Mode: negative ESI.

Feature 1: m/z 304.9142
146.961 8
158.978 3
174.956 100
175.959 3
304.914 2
Reads as inorganic or metal-containing ion. (p = 0.80). CE 20.

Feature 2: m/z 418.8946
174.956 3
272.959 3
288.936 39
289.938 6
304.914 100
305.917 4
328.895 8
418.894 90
Reads as inorganic or metal-containing ion. (p = 0.80). CE 10.

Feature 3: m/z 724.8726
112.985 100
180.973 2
Reads as salt cluster ion (C11H7O18F6Na8-). This scan alone may not settle the call. (p = 0.85). CE 50.

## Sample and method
Organism listed for the study: Homo sapiens
Title: Recurrent unidentified spectra of human plasma (consensus spectra)
